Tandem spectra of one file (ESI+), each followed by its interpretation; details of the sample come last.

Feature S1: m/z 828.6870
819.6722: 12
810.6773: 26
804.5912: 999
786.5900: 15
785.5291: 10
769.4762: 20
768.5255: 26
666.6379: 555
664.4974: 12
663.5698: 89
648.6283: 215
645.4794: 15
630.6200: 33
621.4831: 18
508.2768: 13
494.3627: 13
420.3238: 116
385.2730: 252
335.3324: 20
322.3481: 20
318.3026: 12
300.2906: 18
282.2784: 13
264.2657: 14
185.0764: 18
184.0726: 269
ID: Assigned ions: 666.6379 C42H84NO4+, 648.6283 C42H82NO3+, 385.2730 C25H37O3+. Ion formula probably C48H94NO9+. Confidence 0.59. Retention 7.7 min.

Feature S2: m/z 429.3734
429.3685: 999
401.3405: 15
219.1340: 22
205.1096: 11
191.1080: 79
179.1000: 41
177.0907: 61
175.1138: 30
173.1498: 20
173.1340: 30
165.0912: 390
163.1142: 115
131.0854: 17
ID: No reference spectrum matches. Candidate ion formulas, none certain: C29H49O2+ (score 0.23, explains 42%). Retention 7.8 min.

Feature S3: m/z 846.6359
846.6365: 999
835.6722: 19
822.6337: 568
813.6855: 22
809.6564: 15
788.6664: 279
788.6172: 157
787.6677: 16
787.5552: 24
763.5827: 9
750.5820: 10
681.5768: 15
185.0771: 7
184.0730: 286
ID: Ion formula probably C48H90NNaO7P+. This scan alone may not settle the call. Retention 7.8 min.

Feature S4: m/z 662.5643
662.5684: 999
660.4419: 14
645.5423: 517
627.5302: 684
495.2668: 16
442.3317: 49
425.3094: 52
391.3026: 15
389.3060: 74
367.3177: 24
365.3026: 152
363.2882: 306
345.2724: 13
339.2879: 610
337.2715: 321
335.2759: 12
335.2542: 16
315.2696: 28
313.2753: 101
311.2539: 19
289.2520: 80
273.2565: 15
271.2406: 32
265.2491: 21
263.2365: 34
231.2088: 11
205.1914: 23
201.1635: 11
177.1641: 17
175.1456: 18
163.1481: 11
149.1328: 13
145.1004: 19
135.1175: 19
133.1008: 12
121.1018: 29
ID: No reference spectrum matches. No formula scored well. Precursor loses NH3 to 645.5423, H2O + NH3 to 627.5302. Retention 7.9 min.

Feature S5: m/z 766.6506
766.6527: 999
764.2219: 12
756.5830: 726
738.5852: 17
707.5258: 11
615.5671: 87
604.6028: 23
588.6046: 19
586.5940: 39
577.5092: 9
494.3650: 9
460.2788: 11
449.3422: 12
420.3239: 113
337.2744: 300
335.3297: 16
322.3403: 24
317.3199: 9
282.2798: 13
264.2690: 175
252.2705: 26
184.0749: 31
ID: Fragment formulas: 337.2744 C21H37O3+, 264.2690 C18H34N+. Ion formula probably C46H88NO7+. Retention 8.0 min.

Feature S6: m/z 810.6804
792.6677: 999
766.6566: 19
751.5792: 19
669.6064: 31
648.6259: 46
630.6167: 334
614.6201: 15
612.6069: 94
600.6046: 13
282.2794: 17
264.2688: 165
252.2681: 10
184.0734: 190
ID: Fragment formulas: 792.6677 C48H90NO7+, 630.6167 C42H80NO2+, 612.6069 C42H78NO+, 264.2688 C18H34N+. Tentatively the lipid HexCer 42:2;O2 (C48H91NO8, [M+H]+). Confidence 0.55. Retention 8.0 min.

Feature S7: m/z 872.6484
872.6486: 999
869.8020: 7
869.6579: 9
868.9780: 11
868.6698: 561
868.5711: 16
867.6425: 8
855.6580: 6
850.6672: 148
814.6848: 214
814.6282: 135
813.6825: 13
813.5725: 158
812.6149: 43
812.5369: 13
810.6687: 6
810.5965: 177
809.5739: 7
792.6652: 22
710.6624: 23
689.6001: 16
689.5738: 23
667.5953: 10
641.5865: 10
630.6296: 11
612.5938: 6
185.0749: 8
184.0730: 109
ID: Ion formula probably C50H92NNaO7P+. This ion alone may not settle the call. Retention 8.0 min.

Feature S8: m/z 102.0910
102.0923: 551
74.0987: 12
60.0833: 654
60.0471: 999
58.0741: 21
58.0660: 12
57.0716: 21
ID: Ion formula probably C5H12NO+. Retention 8.0 min.

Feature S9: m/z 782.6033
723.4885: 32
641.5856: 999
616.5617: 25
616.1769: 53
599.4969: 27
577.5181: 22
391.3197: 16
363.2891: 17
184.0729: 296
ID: Composition C45H85NO7P+; not identified further. This scan alone may not settle the call. Confidence 0.91. Retention 8.0 min.

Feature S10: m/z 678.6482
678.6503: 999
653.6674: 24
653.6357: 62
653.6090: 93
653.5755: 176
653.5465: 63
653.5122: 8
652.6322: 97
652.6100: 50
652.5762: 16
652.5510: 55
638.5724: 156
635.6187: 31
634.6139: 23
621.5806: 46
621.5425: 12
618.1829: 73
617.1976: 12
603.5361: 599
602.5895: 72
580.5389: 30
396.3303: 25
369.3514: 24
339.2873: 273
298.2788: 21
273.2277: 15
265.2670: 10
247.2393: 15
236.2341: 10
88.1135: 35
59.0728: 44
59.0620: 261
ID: Likely inorganic or metal-containing ion. Confidence 0.65. Retention 8.1 min.

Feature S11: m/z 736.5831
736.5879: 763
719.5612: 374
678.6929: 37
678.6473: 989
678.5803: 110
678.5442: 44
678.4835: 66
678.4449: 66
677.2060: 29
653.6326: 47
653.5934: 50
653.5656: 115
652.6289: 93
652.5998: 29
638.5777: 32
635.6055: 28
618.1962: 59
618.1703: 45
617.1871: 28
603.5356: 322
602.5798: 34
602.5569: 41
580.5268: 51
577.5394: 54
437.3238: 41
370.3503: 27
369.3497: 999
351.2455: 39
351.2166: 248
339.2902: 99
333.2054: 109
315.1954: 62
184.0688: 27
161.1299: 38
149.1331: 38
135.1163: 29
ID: C47H78NO5+; most likely C47H74O5 as [M+NH4]+. No structure assigned. This scan alone may not settle the call. Confidence 0.85. Retention 8.1 min.

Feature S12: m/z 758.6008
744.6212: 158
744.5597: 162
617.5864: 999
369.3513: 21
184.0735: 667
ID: Main product ions: 617.5864 C41H77O3+, 184.0735 C5H15NO4P+. Ion formula probably C43H85NO7P+. Confidence 0.63. Retention 8.1 min.

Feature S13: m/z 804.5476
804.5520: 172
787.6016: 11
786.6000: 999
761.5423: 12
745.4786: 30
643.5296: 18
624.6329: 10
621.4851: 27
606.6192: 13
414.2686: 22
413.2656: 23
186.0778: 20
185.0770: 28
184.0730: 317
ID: Ion formula probably C44H80NNaO8P+. Much of the strong signal is not assigned to this ion. Retention 8.1 min.

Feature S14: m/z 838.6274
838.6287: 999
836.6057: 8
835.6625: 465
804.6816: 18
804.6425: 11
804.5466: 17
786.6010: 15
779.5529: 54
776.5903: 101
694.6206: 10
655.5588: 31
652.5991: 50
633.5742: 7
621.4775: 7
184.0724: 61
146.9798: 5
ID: Fragment formulas: 779.5529 C43H81NaO8P+, 776.5903 C44H84NNaO6P+. Ion formula probably C46H90NNaO8P+. Retention 8.1 min.

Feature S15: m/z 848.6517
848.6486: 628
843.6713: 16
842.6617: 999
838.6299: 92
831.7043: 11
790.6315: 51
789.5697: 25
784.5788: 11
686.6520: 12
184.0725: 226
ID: Ion formula probably C50H91NO7P+. The call may need more than this one scan. Much of the strong signal is not assigned to this ion. Retention 8.1 min.

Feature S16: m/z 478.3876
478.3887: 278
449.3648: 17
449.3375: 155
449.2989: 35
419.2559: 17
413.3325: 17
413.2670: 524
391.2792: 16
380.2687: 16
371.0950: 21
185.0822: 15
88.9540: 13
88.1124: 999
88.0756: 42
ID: Ion formula probably C29H52NO4+. This scan alone may not settle the call. Confidence 0.87. Retention 8.1 min.

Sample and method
Source: Mus musculus
Sample metadata: treatment: maternal control diet, no BPA; material: plasma; time: 10 months
Dataset: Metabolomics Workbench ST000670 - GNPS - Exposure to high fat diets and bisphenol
